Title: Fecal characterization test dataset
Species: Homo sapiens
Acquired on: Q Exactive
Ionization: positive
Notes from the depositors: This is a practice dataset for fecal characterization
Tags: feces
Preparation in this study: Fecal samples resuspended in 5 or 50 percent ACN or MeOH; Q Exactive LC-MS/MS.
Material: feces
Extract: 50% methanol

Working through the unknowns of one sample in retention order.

Spectrum(title=1, retention_time_s=42, charge_state="1+", pepmass=261.1440, moz=[70.0655,72.0810,72.9374,83.0604,84.0445,84.0808,86.0964,95.0604,102.0549,112.0869,116.0707,120.0804,129.1021,130.0500,130.0860,132.1019,147.1129,151.9797,197.1286,209.9856,217.9909,219.9693,233.0924,236.9718,237.9793,238.9746,242.1496,243.1328], int=[23,12,13,14,36,64,100,33,16,20,6,6,44,7,44,41,34,16,42,7,7,83,8,19,13,29,16,28], annotation=["C4H8N+ (C7H13NO5 lost)","C4H10N+ (C7H11NO5 lost)","","C4H7N2+ (C7H14O5 lost)","C4H6NO+ (C7H15NO4 lost)","C5H10N+ (C6H11NO5 lost)","C5H12N+ (C6H9NO5 lost)","C5H7N2+ (C6H14O5 lost)","C4H8NO2+ (C7H13NO3 lost)","","C5H10NO2+ (C6H11NO3 lost)","C8H10N+ (C3H11NO5 lost)","C6H13N2O+ (C5H8O4 lost)","C5H8NO3+ (C6H13NO2 lost)","C6H12NO2+ (C5H9NO3 lost)","C6H14NO2+ (C5H7NO3 lost)","C6H15N2O2+ (C5H6O3 lost)","","C10H17N2O2+ (CH2O2 + H2O lost)","","","","","","","","","C11H19N2O4+ (H2O lost)"])
-> Ion C11H21N2O5+, likely [M+H]+ of C11H20N2O5; structure open. Likely class: Carboxylic acids and derivatives.

Spectrum(title=2, retention_time_s=43, charge_state="1+", pepmass=388.2200, moz=[70.0654,72.0810,83.0605,84.0445,84.0809,86.0965,101.0709,112.0869,116.0704,118.0858,128.0817,129.0656,129.1022,132.1020,147.1122,195.0754,197.1279,201.1231,211.1183,212.1037,215.1394,239.1131,240.0980,242.1495,243.1333,253.7428,257.1240,370.2082], int=[71,10,19,50,27,100,8,6,7,5,20,39,9,17,6,8,6,5,10,8,17,6,25,8,7,5,5,19], annotation=["C4H8N+","C4H10N+","C4H7N2+","C4H6NO+","C5H10N+","C5H12N+","C4H9N2O+","C5H10N3+","C5H10NO2+","C5H12NO2+","C5H10N3O+","C5H9N2O2+","C6H13N2O+","C6H14NO2+","C6H15N2O2+","","C10H17N2O2+ (C6H13N3O4 lost)","C9H17N2O3+ (C7H13N3O3 lost)","","C9H14N3O3+ (C7H16N2O3 lost)","C10H19N2O3+ (C6H11N3O3 lost)","C10H15N4O3+ (C6H15NO3 lost)","C10H14N3O4+ (C6H16N2O2 lost)","C11H20N3O3+ (C5H10N2O3 lost)","C11H19N2O4+ (C5H11N3O2 lost)","","C10H17N4O4+ (C6H13NO2 lost)","C16H28N5O5+ (H2O lost)"])
-> Tentatively Gln-Gln-Leu, CC(C)CC(NC(=O)C(CCC(N)=O)NC(=O)C(N)CCC(N)=O)C(=O)O or a related isomer (C16H29N5O6, [M+H]+). Likely class: Polypeptides.
Possible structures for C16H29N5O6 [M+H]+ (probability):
Gln-Gln-Leu, CC(C)CC(NC(=O)C(CCC(N)=O)NC(=O)C(N)CCC(N)=O)C(=O)O (0.43)
Gln-Gln-Ile, CCC(C)C(NC(=O)C(CCC(N)=O)NC(=O)C(N)CCC(N)=O)C(=O)O (0.10)
something else (0.47)

Spectrum(title=3, retention_time_s=43, charge_state="1+", pepmass=345.2129, moz=[55.0547,63.9475,70.0655,72.0810,83.0605,84.0443,84.0809,86.0965,101.0710,112.1438,114.0913,115.0863,116.0705,118.0862,129.1023,155.1186,157.0978,157.1334,182.1290,183.1129,189.1233,200.1390,210.1234,231.0754,231.0966,249.0849,327.2021], int=[4,3,32,100,13,12,23,42,4,3,6,4,12,43,26,5,6,4,47,44,8,13,19,7,9,5,17], annotation=["","","C4H8N+","C4H10N+","C4H7N2+","C4H6NO+","C5H10N+","C5H12N+","C4H9N2O+","","C6H12NO+","C5H11N2O+","C5H10NO2+","C5H12NO2+","C6H13N2O+","C8H15N2O+ (C7H14N2O4 lost)","C7H13N2O2+ (C8H16N2O3 lost)","","C9H16N3O+ (C6H13NO4 lost)","C9H15N2O2+ (C6H14N2O3 lost)","C8H17N2O3+ (C7H12N2O2 lost)","C9H18N3O2+ (C6H11NO3 lost)","C10H16N3O2+ (C5H13NO3 lost)","","C9H15N2O5+ (C6H14N2 lost)","","C15H27N4O4+ (H2O lost)"])
-> Tentatively Gln-Val-Val, CC(C)C(NC(=O)C(NC(=O)C(N)CCC(N)=O)C(C)C)C(=O)O or a related isomer (C15H28N4O5, [M+H]+).
Possible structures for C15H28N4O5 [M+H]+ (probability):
Gln-Val-Val, CC(C)C(NC(=O)C(NC(=O)C(N)CCC(N)=O)C(C)C)C(=O)O (0.39)
something else (0.61)

Spectrum(title=4, retention_time_s=44, charge_state="1+", pepmass=353.1795, moz=[70.0654,72.0811,84.0807,86.0964,110.0711,120.0804,124.0393,147.0584,155.0428,162.0553,167.9756,207.2527,224.0887,230.8405,239.1125,240.0961,254.1107,282.1396,336.1513,353.1795], int=[6,7,15,13,4,19,4,24,21,19,3,4,8,4,4,18,48,9,5,100], annotation=["C4H8N+","C4H10N+","C5H10N+","C5H12N+","C5H8N3+","C8H10N+","C6H6NO2+","","C4H8N2NaO3+ (C10H18N2O2 lost)","C9H8NO2+ (C5H18N3NaO3 lost)","","","C9H15NNaO4+ (C5H11N3O lost)","","","C8H15N3NaO4+ (C6H11NO lost)","C9H17N3NaO4+ (C5H9NO lost)","","C14H23N3NaO5+ (NH3 lost)","precursor"])
-> Tentatively Asn-Val-Val, CC(C)C(NC(=O)C(NC(=O)C(N)CC(N)=O)C(C)C)C(=O)O or a related isomer (C14H26N4O5, [M+Na]+). This ion alone may not settle the call.

Spectrum(title=5, retention_time_s=46, charge_state="1+", pepmass=220.1333, moz=[60.0447,70.0655,72.0810,72.9378,74.0604,84.0808,84.9597,85.0650,86.0965,90.0549,98.0236,107.0488,116.0341,120.0809,121.0649,124.0758,132.1022,136.0618,142.0860,149.0597,150.0637,151.9792,156.1020,173.1286,184.0966,202.1084,203.0213,220.1341], int=[5,3,41,3,4,11,10,3,9,64,4,19,5,12,39,8,4,24,3,98,4,4,3,3,14,16,3,100], annotation=["C2H6NO+ (C11H12O lost)","","C4H10N+ (C9H8O2 lost)","","","C5H10N+ (C8H8O2 lost)","","","C5H12N+ (C8H6O2 lost)","C3H8NO2+ (C10H10 lost)","C4H4NO2+ (C9H14 lost)","C7H7O+ (C6H11NO lost)","","C8H10N+ (C5H8O2 lost)","C8H9O+ (C5H9NO lost)","C7H10NO+ (C6H8O lost)","","","","C9H9O2+ (C4H9N lost)","","","","","","","","precursor"])
-> Ion C13H18NO2+, likely [M+H]+ of C13H17NO2; structure open.

Spectrum(title=6, retention_time_s=47, charge_state="1+", pepmass=367.1486, moz=[70.0654,72.0809,84.0808,110.0714,116.0708,120.0805,122.0718,130.0647,144.0809,146.0602,154.0496,156.0792,168.0818,183.0750,188.0705,190.0612,197.0893,202.0862,223.1554,229.0974,250.1521,251.1493,252.0732,258.1130,271.1068,296.1574,331.1284,332.1158], int=[35,10,41,71,9,43,10,13,37,54,10,33,10,11,100,31,11,15,18,72,15,18,12,9,13,83,10,15], annotation=["C4H8N+","C4H10N+","C5H10N+","","C5H10NO2+","C8H10N+","","C9H8N+","C10H10N+","C9H8NO+","C7H8NO3+","","","","C11H10NO2+ (C6H13NO5 lost)","","","C12H12NO2+ (C5H11NO5 lost)","","C13H13N2O2+ (C4H10O5 lost)","","","C11H12N2O5+•","C15H16NO3+ (C2H7NO4 lost)","C15H15N2O3+ (C2H8O4 lost)","","C17H19N2O5+ (2 H2O lost)",""])
-> Tentatively 1-beta-D-Glucopyranosyl-L-tryptophan, NC(Cc1cn(C2OC(CO)C(O)C(O)C2O)c2ccccc12)C(=O)O or a related isomer (C17H22N2O7, [M+H]+).
Possible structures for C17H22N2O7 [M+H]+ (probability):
1-beta-D-Glucopyranosyl-L-tryptophan, NC(Cc1cn(C2OC(CO)C(O)C(O)C2O)c2ccccc12)C(=O)O (0.36)
Tryptophan 2-C-mannoside, NC(Cc1c(C2OC(CO)C(O)C(O)C2O)[nH]c2ccccc12)C(=O)O (0.03)
something else (0.61)

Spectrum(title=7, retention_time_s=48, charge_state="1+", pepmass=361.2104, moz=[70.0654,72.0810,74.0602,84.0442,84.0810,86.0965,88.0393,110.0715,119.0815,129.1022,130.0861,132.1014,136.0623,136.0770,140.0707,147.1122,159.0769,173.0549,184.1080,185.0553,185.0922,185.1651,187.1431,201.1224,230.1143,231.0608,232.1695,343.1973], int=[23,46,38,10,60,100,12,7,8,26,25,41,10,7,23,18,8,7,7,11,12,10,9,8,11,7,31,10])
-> Tentative formulas, best first: C20H29N2O4+ (87% of fragment height). If right, neutral C20H28N2O4, [M+H]+. Assuming C20H29N2O4+: peaks explained: 232.1695 C15H22NO+, 201.1224 C9H17N2O3+, 187.1431 C9H19N2O2+, 185.1651 C10H21N2O+, 185.0922 C8H13N2O3+, 185.0553 C7H9N2O4+, 173.0549 C6H9N2O4+, 159.0769 C6H11N2O3+, 147.1122 C6H15N2O2+, 140.0707 C7H10NO2+, 132.1014 C6H14NO2+, 130.0861 C6H12NO2+, 129.1022 C6H13N2O+, 119.0815 C4H11N2O2+, 88.0393 C3H6NO2+, 86.0965 C5H12N+, 84.0810 C5H10N+, 84.0442 C4H6NO+, 74.0602 C3H8NO+, 72.0810 C4H10N+, 70.0654 C4H8N+.

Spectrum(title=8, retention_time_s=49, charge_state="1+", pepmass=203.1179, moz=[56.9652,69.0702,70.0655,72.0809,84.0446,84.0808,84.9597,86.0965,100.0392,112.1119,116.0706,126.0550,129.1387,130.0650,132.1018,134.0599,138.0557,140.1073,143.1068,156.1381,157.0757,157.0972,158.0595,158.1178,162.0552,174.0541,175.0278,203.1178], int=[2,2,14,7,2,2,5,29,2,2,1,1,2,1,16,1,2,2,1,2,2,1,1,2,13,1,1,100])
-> Ion formula probably C12H15N2O+. This scan alone may not settle the call.

Spectrum(title=9, retention_time_s=52, charge_state="1+", pepmass=408.1498, moz=[60.0449,70.0654,72.0810,84.0808,86.0966,108.9794,116.0708,120.0809,124.0380,134.0370,134.0602,136.0387,136.0754,147.1128,150.0548,151.0387,166.0727,178.0497,179.0337,182.0452,196.0606,213.1240,220.0603,238.0706,358.1126], int=[7,19,13,6,4,3,6,5,4,4,19,7,4,7,20,46,5,31,100,17,21,4,5,16,7], annotation=["C2H6NO+","C4H8N+","C4H10N+","C5H10N+","","","C5H10NO2+","C8H10N+","","","C8H8NO+","C7H6NO2+","","","C8H8NO2+","C8H7O3+","","C9H8NO3+","C9H7O4+","C8H8NO4+","C9H10NO4+","","C11H10NO4+ (C5H16O7 lost)","","C15H20NO9+ (CH6O2 lost)"])
-> Ion C16H26NO11+, likely [M+H]+ of C16H25NO11; structure open. Likely class: Organooxygen compounds.
Possible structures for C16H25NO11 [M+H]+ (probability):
COC1(C(=O)O)CC(O)C(NC(C)=O)C(C(OC(C)=O)C(O)COC(C)=O)O1 (in silico) (0.08)
COC1(C(=O)O)CC(OC(C)=O)C(NC(C)=O)C(C(O)C(O)COC(C)=O)O1 (0.04)
something else (0.88)

Spectrum(title=10, retention_time_s=54, charge_state="1+", pepmass=179.0336, moz=[53.0391,58.0655,67.0546,68.9975,79.0545,91.0539,95.0491,105.0336,105.0694,107.0490,119.0488,123.0438,132.0438,132.0804,133.0651,133.0754,134.0361,134.0604,137.0598,138.0549,147.0445,150.0547,151.0390,151.0751,155.9744,160.0391,163.0385,179.0338], int=[9,7,7,8,35,19,10,26,7,19,33,27,7,21,8,7,39,7,25,10,8,11,100,8,24,64,7,34], annotation=["","","","C3HO2+ (C6H6O2 lost)","C6H7+ (C3O4 lost)","C7H7+ (C2O4 lost)","C6H7O+ (C3O3 lost)","C7H5O+ (C2H2O3 lost)","","C7H7O+ (C2O3 lost)","","C7H7O2+ (C2O2 lost)","","","","","C8H6O2+•","","","","","","C8H7O3+ (CO lost)","","","","","precursor"])
-> Ion C9H7O4+, likely [M+H]+ of C9H6O4; structure open.

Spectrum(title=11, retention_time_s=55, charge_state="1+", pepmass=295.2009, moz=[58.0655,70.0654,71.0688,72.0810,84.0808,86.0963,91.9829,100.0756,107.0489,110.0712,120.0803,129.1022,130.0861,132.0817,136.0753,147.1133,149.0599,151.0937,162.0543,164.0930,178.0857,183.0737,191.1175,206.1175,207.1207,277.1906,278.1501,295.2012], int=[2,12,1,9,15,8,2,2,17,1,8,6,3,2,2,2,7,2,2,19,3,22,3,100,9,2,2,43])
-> Tentative formulas, best first: C16H27N2O3+ (77% of fragment height). If right, neutral C16H26N2O3, [M+H]+. Assuming C16H27N2O3+: main product ions: 206.1175 C12H16NO2+, 149.0599 C9H9O2+, 129.1022 C6H13N2O+, 120.0803 C8H10N+, 107.0489 C7H7O+, 86.0963 C5H12N+, 84.0808 C5H10N+, 72.0810 C4H10N+, 70.0654 C4H8N+.

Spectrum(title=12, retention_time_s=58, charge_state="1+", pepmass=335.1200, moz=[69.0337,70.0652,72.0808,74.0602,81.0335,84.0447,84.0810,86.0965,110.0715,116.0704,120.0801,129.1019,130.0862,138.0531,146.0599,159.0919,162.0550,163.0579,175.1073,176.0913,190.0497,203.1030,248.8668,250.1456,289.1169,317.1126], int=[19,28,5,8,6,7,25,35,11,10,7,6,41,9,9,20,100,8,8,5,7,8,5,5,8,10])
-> By mass alone: 159.0919 C10H11N2+, 130.0862 C6H12NO2+, 120.0801 C8H10N+, 116.0704 C5H10NO2+, 110.0715 C5H8N3+, 86.0965 C5H12N+, 84.0810 C5H10N+, 84.0447 C4H6NO+, 81.0335 C5H5O+, 74.0602 C3H8NO+, 72.0808 C4H10N+, 70.0652 C4H8N+, 69.0337 C4H5O+. Tentative formulas, best first: C12H23N4O3S2+ (86% of fragment height).

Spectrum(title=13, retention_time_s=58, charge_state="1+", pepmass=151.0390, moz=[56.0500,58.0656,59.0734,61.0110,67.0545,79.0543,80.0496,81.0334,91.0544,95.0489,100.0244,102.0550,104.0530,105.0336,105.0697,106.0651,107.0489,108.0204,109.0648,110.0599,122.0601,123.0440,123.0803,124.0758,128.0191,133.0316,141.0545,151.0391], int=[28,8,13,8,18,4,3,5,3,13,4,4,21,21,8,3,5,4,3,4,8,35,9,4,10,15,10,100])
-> Composition C8H7O3+; not identified further.

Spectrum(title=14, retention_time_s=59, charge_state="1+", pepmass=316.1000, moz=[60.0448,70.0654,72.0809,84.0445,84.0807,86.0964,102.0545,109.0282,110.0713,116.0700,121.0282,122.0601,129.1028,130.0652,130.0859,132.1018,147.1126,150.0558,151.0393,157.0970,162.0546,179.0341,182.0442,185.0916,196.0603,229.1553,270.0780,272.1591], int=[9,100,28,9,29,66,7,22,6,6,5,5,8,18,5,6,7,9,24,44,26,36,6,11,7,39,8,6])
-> By mass alone: 157.0970 C7H13N2O2+, 132.1018 C6H14NO2+, 130.0652 C9H8N+, 122.0601 C7H8NO+, 116.0700 C5H10NO2+, 110.0713 C5H8N3+, 109.0282 C6H5O2+, 102.0545 C4H8NO2+, 86.0964 C5H12N+, 84.0807 C5H10N+, 84.0445 C4H6NO+, 72.0809 C4H10N+, 70.0654 C4H8N+, 60.0448 C2H6NO+.

Spectrum(title=15, retention_time_s=59, charge_state="1+", pepmass=295.1635, moz=[69.0702,70.0653,72.0809,84.0809,86.0965,87.0999,107.0491,112.0862,120.0805,128.0697,129.1018,130.0862,136.0756,149.0595,164.0934,165.0548,166.0862,177.1022,182.0812,183.0736,191.1172,206.1174,207.1207,248.1389,249.1596], int=[6,7,5,6,100,1,6,1,6,1,1,2,5,1,1,2,1,1,7,1,1,31,2,1,1], annotation=["C5H9+","C4H8N+","C4H10N+","C5H10N+","C5H12N+","","C7H7O+ (C8H16N2O3 lost)","","C8H10N+ (C7H13NO4 lost)","","","","C8H10NO+ (C7H13NO3 lost)","","","","","","C9H12NO3+ (C6H11NO lost)","","","C12H16NO2+ (C3H7NO2 lost)","","",""])
-> Tentatively H-Leu-Tyr-OH, CC(C)CC(N)C(=O)NC(Cc1ccc(O)cc1)C(=O)O or a related isomer (C15H22N2O4, [M+H]+).
Possible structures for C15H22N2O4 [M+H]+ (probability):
Ile-Tyr, CCC(C)C(N)C(=O)NC(Cc1ccc(O)cc1)C(=O)O (0.07)
H-Leu-Tyr-OH, CC(C)CC(N)C(=O)NC(Cc1ccc(O)cc1)C(=O)O (0.05)
something else (0.88)
